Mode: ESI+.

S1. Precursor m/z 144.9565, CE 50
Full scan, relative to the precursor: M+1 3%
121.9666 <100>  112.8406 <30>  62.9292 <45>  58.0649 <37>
Likely inorganic or metal-containing ion. Retention 16.0 min.

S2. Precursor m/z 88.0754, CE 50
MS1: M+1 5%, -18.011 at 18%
88.0756 <100> [C4H10NO+ precursor]  70.0650 <55> [C4H8N+]  53.0385 <7> [C4H5+]  43.0179 <22> [C2H3O+]
Likely formula C4H9NO ([M+H]+, ion C4H10NO+). Retention 16.0 min.
Candidates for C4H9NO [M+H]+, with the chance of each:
  0.25 2-(1-Aziridinyl)ethanol, OCCN1CC1
  0.03 3-aminobut-3-en-2-ol, C=C(N)C(C)O
  0.72 none of these

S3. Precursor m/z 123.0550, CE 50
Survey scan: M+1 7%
123.0553 <100> [C6H7N2O+ precursor]  80.0493 <24> [C5H6N+]  76.0943 <11>  49.9128 <5>
Likely formula C6H6N2O ([M+H]+, ion C6H7N2O+). Retention 16.0 min.
Candidates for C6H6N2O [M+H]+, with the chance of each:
  0.32 Nicotinamide, NC(=O)c1cccnc1
  0.08 Isonicotinamide, NC(=O)c1ccncc1
  0.07 4H-pyrrolo[1,2-e][1,2,5]oxadiazine, C1=NOc2cccn2C1
  0.53 none of these

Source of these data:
MS platform: Thermo Orbitrap Exploris 240
Run type: blank
Study: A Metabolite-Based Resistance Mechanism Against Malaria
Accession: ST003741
